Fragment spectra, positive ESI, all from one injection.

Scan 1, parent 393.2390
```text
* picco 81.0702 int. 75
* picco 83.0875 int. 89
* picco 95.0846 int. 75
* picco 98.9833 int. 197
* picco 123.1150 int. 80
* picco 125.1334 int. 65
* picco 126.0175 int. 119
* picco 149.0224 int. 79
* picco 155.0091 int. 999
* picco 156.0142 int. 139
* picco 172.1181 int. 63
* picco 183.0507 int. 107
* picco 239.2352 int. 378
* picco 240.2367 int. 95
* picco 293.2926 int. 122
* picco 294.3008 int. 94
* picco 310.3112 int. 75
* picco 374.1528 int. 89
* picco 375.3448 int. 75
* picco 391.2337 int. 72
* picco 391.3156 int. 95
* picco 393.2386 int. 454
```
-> Ion C19H38O6P+, likely [M+H]+ of C19H37O6P; structure open. Estimated probability 0.80. Observed at 8.0 min.
Structure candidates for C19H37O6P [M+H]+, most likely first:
CPA(16:0/0:0), CCCCCCCCCCCCCCCC(=O)OCC1COP(=O)(O)O1, p=0.37
other, p=0.63
Peak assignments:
81.0702 = C6H9+
95.0846 = C7H11+
98.9833 = H4O4P+
149.0224 = C8H5O3+
155.0091 = C3H8O5P+
239.2352 = C16H31O+
393.2386 = C19H38O6P+ (precursor)

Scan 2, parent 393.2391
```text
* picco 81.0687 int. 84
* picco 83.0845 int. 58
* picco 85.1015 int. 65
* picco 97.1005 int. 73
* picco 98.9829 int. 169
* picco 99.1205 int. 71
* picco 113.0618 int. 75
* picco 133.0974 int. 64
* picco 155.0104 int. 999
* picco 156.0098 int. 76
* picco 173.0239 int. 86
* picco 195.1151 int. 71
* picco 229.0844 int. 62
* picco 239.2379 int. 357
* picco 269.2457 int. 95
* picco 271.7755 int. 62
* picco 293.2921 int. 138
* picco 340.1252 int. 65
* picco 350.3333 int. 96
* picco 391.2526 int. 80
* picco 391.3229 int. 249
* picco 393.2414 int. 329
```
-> Ion formula probably C19H38O6P+. Estimated probability 0.63. Observed at 8.0 min.
Structure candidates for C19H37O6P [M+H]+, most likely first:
CPA(16:0/0:0), CCCCCCCCCCCCCCCC(=O)OCC1COP(=O)(O)O1, p=0.30
other, p=0.70
Peak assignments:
81.0687 = C6H9+
83.0845 = C6H11+
85.1015 = C6H13+
97.1005 = C7H13+
98.9829 = H4O4P+
155.0104 = C3H8O5P+
195.1151 = C15H15+
269.2457 = C17H33O2+
393.2414 = C19H38O6P+ (precursor)

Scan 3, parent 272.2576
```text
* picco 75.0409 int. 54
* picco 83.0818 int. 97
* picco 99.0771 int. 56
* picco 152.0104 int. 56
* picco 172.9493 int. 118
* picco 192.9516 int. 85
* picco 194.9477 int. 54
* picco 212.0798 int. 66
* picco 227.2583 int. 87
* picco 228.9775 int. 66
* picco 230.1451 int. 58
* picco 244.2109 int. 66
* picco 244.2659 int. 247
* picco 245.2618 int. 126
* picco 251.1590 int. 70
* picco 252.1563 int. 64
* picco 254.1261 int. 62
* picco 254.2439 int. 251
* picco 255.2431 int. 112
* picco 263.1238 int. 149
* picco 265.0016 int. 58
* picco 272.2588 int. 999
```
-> Composition C16H34NO2+; not identified further. Observed at 7.8 min.

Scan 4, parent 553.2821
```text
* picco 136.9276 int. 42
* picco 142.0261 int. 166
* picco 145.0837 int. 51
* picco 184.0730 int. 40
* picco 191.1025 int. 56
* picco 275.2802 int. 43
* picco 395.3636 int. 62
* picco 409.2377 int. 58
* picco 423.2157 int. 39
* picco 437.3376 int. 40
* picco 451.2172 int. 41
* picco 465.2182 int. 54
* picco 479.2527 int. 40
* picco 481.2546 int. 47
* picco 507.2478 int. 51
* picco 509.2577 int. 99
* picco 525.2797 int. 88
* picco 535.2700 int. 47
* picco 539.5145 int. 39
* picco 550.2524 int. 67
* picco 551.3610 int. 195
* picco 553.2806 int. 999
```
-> Losses from the precursor: H2O to 535.2700. Formula: undetermined. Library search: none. Observed at 8.0 min.

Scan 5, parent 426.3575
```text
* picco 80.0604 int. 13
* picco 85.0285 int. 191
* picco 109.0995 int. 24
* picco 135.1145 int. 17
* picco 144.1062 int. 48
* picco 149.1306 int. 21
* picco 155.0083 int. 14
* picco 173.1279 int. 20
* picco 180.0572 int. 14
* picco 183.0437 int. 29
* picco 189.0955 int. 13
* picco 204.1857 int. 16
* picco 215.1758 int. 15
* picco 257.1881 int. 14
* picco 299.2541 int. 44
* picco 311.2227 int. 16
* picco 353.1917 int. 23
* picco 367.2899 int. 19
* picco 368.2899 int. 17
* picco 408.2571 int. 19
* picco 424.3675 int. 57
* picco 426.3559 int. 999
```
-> Ion formula probably C25H48NO4+. Observed at 7.9 min.

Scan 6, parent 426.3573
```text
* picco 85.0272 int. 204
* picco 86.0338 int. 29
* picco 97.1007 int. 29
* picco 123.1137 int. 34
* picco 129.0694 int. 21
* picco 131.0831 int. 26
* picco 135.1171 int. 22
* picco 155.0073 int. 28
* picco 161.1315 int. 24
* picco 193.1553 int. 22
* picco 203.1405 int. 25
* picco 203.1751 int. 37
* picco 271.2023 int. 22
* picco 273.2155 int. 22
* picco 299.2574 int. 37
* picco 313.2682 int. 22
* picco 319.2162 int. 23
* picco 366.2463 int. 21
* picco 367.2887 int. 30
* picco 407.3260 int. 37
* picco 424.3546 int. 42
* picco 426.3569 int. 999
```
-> Ion formula probably C25H48NO4+. Observed at 7.9 min.

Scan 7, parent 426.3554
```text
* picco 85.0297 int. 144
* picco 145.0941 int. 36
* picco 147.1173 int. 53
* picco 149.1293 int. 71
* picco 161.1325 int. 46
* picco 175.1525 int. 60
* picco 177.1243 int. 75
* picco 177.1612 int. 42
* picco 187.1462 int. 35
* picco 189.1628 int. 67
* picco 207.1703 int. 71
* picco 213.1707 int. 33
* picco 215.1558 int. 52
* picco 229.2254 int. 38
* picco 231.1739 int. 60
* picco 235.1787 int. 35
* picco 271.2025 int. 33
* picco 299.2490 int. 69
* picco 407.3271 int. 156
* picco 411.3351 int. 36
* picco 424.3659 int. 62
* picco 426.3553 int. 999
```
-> Ion formula probably C25H48NO4+. A better scan would help confirm this. Observed at 8.0 min.

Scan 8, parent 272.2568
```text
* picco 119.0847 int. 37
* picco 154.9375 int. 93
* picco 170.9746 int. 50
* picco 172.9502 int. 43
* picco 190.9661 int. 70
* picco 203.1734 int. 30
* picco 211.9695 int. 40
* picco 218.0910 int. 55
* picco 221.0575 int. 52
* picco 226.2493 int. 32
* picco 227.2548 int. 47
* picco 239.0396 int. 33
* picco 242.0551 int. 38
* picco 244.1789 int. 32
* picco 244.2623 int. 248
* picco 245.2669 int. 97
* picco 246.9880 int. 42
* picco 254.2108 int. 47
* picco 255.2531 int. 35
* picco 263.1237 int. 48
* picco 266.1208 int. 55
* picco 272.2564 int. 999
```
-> Ion formula probably C16H34NO2+. Observed at 7.8 min.

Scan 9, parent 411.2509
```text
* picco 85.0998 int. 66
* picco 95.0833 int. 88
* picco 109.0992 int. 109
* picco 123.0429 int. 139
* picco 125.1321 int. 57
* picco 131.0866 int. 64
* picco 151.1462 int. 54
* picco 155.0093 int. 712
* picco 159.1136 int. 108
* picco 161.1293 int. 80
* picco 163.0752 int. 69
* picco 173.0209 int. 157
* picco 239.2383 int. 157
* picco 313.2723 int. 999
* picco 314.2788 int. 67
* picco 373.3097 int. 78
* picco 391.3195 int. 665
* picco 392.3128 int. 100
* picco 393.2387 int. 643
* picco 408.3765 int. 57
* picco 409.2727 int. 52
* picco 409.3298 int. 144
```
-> Likely the lipid LPA 16:0 (C19H39O7P, [M+H]+). Estimated probability 0.71. Observed at 8.0 min.
Peak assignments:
85.0998 = C6H13+
123.0429 = C7H7O2+
125.1321 = C9H17+
155.0093 = C3H8O5P+
163.0752 = C10H11O2+
173.0209 = C3H10O6P+
313.2723 = C19H37O3+ (H3PO4 lost)
393.2387 = C19H38O6P+ (H2O lost)

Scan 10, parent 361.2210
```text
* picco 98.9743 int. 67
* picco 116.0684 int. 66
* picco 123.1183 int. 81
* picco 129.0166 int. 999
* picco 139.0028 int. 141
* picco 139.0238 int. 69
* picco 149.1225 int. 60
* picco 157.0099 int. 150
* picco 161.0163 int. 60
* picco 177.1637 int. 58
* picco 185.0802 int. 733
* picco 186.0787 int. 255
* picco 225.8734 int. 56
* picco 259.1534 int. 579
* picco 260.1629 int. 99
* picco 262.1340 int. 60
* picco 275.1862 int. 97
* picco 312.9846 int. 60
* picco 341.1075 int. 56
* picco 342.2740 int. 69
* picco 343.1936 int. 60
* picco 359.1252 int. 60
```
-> Composition C18H33O7+; not identified further. Estimated probability 1.00. Observed at 7.9 min.
Peak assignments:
139.0238 = C3H7O6+
177.1637 = C13H21+
185.0802 = C9H13O4+
259.1534 = C13H23O5+

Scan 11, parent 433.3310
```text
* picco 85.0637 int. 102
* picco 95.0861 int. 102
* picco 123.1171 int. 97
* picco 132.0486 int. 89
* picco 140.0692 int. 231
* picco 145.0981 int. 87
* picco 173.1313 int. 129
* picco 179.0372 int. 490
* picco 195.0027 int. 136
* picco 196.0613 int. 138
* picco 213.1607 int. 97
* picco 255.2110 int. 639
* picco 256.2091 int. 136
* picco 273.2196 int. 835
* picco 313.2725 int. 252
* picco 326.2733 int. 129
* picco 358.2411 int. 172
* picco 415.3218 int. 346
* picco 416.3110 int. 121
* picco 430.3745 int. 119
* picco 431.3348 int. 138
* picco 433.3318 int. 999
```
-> Ion formula probably C27H45O4+. Observed at 7.9 min.

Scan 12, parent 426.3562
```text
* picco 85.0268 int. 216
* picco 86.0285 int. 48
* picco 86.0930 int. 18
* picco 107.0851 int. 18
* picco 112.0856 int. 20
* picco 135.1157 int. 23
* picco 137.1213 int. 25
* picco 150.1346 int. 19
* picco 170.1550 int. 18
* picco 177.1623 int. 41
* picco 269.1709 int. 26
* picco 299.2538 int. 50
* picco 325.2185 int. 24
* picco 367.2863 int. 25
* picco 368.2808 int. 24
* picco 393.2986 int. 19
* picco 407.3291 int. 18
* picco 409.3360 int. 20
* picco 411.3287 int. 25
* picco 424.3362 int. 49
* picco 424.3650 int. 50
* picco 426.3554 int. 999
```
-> Composition C25H48NO4+; not identified further. A better scan would help confirm this. Observed at 7.9 min.

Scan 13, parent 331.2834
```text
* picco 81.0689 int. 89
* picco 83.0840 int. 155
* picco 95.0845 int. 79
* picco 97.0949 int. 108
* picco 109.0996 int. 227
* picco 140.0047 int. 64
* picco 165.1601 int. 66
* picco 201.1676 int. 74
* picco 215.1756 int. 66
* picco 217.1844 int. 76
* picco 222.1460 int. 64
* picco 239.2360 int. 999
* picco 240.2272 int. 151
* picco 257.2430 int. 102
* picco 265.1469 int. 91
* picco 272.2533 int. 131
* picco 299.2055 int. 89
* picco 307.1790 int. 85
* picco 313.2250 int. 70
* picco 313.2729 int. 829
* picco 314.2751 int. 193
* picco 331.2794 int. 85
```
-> A weak lead: MG 16:0, C19H38O4, [M+H]+. Estimated probability 0.58. Observed at 7.9 min.
Peak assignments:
81.0689 = C6H9+
95.0845 = C7H11+
109.0996 = C8H13+
239.2360 = C16H31O+ (C3H8O3 lost)
313.2729 = C19H37O3+ (H2O lost)
331.2794 = C19H39O4+ (precursor)

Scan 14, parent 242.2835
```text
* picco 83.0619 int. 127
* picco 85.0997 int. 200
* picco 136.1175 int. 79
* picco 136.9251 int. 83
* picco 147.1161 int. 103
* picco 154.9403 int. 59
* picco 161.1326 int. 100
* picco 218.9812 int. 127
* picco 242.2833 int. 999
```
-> Composition C16H36N+; not identified further. Observed at 7.9 min.

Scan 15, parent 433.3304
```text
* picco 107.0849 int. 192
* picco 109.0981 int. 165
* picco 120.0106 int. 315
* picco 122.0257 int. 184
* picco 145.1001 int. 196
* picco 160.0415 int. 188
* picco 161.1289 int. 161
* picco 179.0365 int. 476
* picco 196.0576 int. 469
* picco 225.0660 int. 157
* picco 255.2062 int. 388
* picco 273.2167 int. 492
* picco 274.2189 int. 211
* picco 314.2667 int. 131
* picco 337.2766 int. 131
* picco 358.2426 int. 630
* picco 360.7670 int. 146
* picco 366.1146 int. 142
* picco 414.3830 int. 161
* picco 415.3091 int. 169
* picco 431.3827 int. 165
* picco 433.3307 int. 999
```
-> Ion formula probably C27H45O4+. Observed at 8.0 min.

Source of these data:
Source: Mus musculus
Mass spectrometer: maXis
Material: feces
Treatment: Streptococcus with saline
Dataset: CalTech murine model autism study
Accession: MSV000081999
